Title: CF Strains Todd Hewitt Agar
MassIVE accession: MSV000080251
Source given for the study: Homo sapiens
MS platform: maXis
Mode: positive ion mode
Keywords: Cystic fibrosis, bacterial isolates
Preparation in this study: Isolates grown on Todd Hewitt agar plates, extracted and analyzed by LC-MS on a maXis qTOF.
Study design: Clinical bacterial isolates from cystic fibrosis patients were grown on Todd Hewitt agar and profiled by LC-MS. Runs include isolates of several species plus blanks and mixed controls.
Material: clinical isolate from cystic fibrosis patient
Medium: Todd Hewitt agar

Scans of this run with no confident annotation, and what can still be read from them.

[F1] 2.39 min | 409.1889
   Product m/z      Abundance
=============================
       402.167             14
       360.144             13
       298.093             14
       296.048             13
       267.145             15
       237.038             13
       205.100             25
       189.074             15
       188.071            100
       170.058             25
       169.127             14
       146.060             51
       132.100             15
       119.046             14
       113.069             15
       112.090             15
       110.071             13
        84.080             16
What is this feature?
Ion C22H25N4O4+, likely [M+H]+ of C22H24N4O4; structure open. This scan alone may not settle the call. Estimated probability 0.74.
Peak formulas, by exact mass: 267.145 = C12H19N4O3+; 205.100 = C16H13+; 188.071 = C11H10NO2+; 170.058 = C11H8NO+; 146.060 = C9H8NO+; 119.046 = C3H7N2O3+; 113.069 = C5H9N2O+; 110.071 = C5H8N3+; 84.080 = C5H10N+

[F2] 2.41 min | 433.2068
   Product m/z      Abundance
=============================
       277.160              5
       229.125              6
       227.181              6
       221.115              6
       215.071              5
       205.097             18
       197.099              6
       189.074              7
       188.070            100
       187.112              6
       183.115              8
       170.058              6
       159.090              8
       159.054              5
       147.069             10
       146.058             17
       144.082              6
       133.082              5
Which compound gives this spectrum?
Ion C21H29N4O6+, likely [M+H]+ of C21H28N4O6; structure open. This scan alone may not settle the call. Estimated probability 0.71.
Candidates for C21H28N4O6 [M+H]+, with the chance of each: CC(C)C(NC(=O)C(N)CCC(=O)NC(Cc1c[nH]c2ccccc12)C(=O)O)C(=O)O (in silico) 0.04; CC(C)C(NC(=O)C(N)CCC(=O)O)C(=O)NC(Cc1c[nH]c2ccccc12)C(=O)O 0.03; CC(C)(C)OC(=O)NC(CCC(=O)NC(Cc1c[nH]c2ccccc12)C(=O)O)C(N)=O 0.03; not listed 0.90
Peak formulas, by exact mass: 227.181 = C17H23+; 215.071 = C13H11O3+; 205.097 = C11H13N2O2+; 188.070 = C11H10NO2+; 187.112 = C13H15O+; 159.090 = C10H11N2+; 159.054 = C9H7N2O+

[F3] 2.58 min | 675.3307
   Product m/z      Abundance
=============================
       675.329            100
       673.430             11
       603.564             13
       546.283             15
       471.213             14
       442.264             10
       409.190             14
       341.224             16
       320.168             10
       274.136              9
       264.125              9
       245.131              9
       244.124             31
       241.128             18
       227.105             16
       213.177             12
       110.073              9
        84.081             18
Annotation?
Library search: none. No confident formula. Precursor loses C5H7NO3 to 546.283. Fragments with one fitting formula: 84.081 C5H10N+. Often a marker: 84.081 (lysine or pipecolate immonium); isomers are possible.

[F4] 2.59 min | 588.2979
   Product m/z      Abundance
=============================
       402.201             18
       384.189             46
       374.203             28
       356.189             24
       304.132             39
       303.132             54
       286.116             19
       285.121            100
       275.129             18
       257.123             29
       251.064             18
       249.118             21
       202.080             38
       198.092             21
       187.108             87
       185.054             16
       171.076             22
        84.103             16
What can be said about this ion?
Ion C24H42N7O10+, likely [M+H]+ of C24H41N7O10; structure open. Class: Carboxylic acids and derivatives. This scan alone may not settle the call. Estimated probability 0.87.
Peak formulas, by exact mass: 402.201 = C21H28N3O5+; 285.121 = C16H17N2O3+; 251.064 = C11H11N2O5+; 249.118 = C8H17N4O5+; 198.092 = C13H12NO+; 187.108 = C8H15N2O3+; 171.076 = C7H11N2O3+

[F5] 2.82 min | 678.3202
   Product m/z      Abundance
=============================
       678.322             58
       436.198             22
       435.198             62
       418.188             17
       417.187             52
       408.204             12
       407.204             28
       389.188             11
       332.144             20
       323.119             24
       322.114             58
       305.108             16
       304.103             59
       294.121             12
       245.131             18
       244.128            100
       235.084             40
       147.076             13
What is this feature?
Tentative composition C29H44N9O10+. Estimated probability 0.61.
Peak formulas, by exact mass: 678.322 = precursor; 147.076 = C5H11N2O3+

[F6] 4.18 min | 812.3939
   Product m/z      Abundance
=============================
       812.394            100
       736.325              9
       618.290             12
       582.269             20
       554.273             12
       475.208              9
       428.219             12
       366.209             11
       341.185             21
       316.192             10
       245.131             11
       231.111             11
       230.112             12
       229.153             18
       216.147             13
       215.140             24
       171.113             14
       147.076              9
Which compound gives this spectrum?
Tentative composition C41H55N7NaO9+. This ion alone may not settle the call. Estimated probability 0.68.
Peak formulas, by exact mass: 812.394 = precursor; 736.325 = C39H47N5NaO8+ loss of C2H8N2O; 147.076 = C5H11N2O3+

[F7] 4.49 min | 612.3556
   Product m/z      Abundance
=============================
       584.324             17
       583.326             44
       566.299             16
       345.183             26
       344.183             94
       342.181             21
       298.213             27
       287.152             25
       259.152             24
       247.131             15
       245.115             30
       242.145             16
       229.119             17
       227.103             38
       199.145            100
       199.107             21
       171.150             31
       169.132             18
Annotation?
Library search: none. No confident formula. Precursor loses C2H4 to 584.324. Fragments with one fitting formula: 171.150 C9H19N2O+.

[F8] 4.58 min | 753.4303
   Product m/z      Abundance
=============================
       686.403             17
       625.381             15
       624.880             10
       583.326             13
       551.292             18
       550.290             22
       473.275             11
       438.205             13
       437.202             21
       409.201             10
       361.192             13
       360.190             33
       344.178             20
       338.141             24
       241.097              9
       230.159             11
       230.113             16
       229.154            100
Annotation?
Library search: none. No confident formula.

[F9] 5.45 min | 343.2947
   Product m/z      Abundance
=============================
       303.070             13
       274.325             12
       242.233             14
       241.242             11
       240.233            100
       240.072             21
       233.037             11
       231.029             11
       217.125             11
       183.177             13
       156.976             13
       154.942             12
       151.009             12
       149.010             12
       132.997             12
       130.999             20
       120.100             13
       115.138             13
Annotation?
Tentative composition C19H39N2O3+. Much of the strong signal is not assigned to this ion.

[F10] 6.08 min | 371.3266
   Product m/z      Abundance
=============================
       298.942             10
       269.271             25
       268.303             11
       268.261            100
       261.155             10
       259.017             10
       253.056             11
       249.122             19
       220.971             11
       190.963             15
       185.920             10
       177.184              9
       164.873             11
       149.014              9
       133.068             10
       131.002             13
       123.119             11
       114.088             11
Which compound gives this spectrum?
Tentative composition C21H43N2O3+. Much of the strong signal is not assigned to this ion.

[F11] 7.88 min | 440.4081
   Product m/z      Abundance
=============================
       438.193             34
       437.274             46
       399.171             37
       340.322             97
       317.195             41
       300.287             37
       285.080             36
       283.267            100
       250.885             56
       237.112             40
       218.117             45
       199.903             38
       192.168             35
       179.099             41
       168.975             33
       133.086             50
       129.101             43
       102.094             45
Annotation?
Tentative composition C27H54NO3+. This scan alone may not settle the call. Much of the strong signal is not assigned to this ion.

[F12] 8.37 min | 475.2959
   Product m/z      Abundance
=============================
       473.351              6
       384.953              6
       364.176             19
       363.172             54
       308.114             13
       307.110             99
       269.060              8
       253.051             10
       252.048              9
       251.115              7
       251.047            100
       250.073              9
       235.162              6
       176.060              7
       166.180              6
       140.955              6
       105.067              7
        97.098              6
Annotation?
Tentative composition C28H44O4P+. Estimated probability 0.90.
Peak formulas, by exact mass: 363.172 = C20H28O4P+; 307.110 = C16H20O4P+

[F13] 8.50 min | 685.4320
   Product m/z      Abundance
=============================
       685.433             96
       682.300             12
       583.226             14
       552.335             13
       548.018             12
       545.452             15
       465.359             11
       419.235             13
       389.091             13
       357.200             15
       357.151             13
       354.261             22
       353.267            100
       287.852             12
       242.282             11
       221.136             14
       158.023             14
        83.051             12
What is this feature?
Tentative composition C42H63NaO4P+. This ion alone may not settle the call.

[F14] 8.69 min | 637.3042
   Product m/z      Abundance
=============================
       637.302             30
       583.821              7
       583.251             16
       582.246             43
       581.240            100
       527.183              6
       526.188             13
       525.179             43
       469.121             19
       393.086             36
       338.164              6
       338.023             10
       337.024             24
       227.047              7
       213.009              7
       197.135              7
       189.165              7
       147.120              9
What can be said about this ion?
Tentative composition C33H51O8P2+. Estimated probability 0.58.
Candidates for C33H50O8P2 [M+H]+, with the chance of each: CC(C)(C)c1ccc(OP2(=O)OCC3(CO2)COP(=O)(Oc2ccc(C(C)(C)C)cc2C(C)(C)C)OC3)c(C(C)(C)C)c1 0.47; not listed 0.53
Peak formulas, by exact mass: 637.302 = precursor; 581.240 = C29H43O8P2+ loss of C4H8; 525.179 = C25H35O8P2+; 393.086 = C15H23O8P2+

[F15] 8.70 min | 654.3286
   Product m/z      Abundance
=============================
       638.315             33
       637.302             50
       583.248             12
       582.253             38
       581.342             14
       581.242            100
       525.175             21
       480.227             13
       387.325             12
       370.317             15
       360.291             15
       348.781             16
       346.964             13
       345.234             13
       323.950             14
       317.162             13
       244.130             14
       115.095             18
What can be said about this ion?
Tentative composition C23H49N7NaO13+. This ion alone may not settle the call. Estimated probability 0.61.
Peak formulas, by exact mass: 637.302 = C23H46N6NaO13+ loss of NH3; 583.248 = C19H40N6NaO13+ loss of C4H9N; 582.253 = C20H41N5NaO13+ loss of C3H8N2; 581.242 = C19H38N6NaO13+ loss of C4H11N; 525.175 = C15H30N6NaO13+; 387.325 = C22H39N6+
